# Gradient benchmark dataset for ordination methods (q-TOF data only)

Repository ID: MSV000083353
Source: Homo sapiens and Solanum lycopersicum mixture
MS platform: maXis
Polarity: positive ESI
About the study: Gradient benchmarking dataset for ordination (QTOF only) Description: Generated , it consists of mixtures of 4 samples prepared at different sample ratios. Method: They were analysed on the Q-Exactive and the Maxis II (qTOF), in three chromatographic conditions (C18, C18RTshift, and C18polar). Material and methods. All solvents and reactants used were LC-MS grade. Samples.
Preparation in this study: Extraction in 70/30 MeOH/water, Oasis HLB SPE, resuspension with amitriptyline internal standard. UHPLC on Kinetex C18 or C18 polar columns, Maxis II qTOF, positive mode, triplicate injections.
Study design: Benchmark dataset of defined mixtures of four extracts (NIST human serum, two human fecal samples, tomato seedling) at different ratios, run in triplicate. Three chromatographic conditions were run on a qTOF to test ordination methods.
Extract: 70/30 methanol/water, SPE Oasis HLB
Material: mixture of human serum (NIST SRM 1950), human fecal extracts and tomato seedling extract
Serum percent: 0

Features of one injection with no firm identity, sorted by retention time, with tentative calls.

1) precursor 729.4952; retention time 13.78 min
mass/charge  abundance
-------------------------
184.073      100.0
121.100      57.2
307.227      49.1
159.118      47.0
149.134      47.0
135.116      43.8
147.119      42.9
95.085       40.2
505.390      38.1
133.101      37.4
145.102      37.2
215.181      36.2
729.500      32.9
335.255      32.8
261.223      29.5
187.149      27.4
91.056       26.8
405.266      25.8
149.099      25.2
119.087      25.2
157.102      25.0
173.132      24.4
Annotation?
Small ions: 159.118 C12H15+, 145.102 C11H13+, 133.101 C10H13+, 95.085 C7H11+. Formula: undetermined. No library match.

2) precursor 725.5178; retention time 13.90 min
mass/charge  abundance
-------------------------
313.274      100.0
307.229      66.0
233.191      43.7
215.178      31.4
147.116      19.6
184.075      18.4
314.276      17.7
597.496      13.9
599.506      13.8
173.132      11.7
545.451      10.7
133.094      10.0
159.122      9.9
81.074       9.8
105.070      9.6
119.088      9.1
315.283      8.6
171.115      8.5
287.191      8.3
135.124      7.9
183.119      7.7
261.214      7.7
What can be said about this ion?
Losses from the precursor: C6H12O6 to 545.451. Small ions: 173.132 C13H17+, 105.070 C8H9+. Formula: undetermined. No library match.

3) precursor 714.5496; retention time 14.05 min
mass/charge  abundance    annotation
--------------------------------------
262.253      100.0        C18H32N+
184.072      18.2         C9H12O4+•
263.258      16.4
280.265      12.9
599.497      12.5
250.256      12.4
517.480      10.3
516.468      8.8
245.229      8.2
600.495      7.8
97.067       6.5
109.102      6.0          C8H13+
95.086       5.9          C7H11+
121.099      5.7
272.259      4.9          C16H34NO2+
233.229      4.8
534.500      4.5
151.151      4.2
291.198      4.1
105.068      4.1
135.117      4.0
601.455      3.9
What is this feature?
Tentatively the lipid HexCer 34:2;O3 (C40H75NO9, [M+H]+). This scan alone may not settle the call.

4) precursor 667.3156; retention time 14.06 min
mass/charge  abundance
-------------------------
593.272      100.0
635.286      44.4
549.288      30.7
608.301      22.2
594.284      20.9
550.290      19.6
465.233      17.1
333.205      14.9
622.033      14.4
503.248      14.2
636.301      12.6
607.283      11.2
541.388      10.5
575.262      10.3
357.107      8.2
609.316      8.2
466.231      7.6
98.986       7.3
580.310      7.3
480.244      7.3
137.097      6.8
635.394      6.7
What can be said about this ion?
Likely formula C38H42N4O7 ([M+H]+, ion C38H43N4O7+).

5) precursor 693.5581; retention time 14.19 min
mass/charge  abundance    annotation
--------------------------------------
262.253      100.0        C18H32N+
552.534      78.1         C35H70NO3+
553.543      32.0
263.259      20.5
250.252      18.1         C17H32N+
516.479      15.9         C34H62NO2+
622.024      13.9
326.305      13.5         C20H40NO2+
308.294      12.9         C20H38NO+
162.138      8.9
554.535      8.8
245.221      8.5
518.494      8.1          C34H64NO2+
280.267      7.9
123.115      7.6
269.267      7.6
327.298      7.4
522.528      7.1
145.103      6.6
597.491      6.4
691.487      6.4
272.262      6.4
What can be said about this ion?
Probably PE-Cer 35:0;O3, C37H77N2O7P, as [M+H]+. This scan alone may not settle the call.

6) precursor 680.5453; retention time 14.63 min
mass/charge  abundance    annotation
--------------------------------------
262.254      100.0        C18H32N+
280.261      21.6
263.256      14.4
145.105      8.5
107.085      7.9
500.493      7.3
123.122      6.9
257.174      6.9          C14H25O4+
571.456      6.9          C33H63O7+
181.082      6.8
261.211      6.8
502.496      6.8
264.261      6.5
664.554      6.4
279.110      6.3
175.148      6.1          C13H19+
135.116      6.0
518.485      6.0
256.260      5.9
325.204      5.8
441.319      5.7
94.067       5.6
What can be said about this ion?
Probably HexCer 34:2;O2, C40H75NO8, as [M+H-H2O]+.

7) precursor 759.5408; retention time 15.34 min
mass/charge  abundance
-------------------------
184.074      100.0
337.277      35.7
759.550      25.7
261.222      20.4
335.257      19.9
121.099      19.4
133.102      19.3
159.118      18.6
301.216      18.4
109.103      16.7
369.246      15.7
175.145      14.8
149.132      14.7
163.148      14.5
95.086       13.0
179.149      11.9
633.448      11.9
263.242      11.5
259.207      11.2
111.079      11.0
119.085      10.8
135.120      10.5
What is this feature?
Small ions: 163.148 C12H19+, 149.132 C11H17+, 119.085 C9H11+, 95.086 C7H11+. Formula: undetermined. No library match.

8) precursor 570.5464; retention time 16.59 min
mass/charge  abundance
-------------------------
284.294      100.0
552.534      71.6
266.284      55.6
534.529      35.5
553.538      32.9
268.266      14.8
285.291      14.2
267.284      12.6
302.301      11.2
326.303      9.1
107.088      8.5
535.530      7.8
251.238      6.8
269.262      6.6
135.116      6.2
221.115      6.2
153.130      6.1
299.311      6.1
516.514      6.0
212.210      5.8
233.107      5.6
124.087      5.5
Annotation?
Losses from the precursor: H2O to 552.534. Formula candidates: C35H72NO4+ 0.97. If right, neutral C35H71NO4, [M+H]+. If C35H72NO4+: main product ions: 552.534 C35H70NO3+, 516.514 C35H66NO+, 284.294 C18H38NO+, 266.284 C18H36N+, 251.238 C17H31O+, 135.116 C10H15+. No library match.
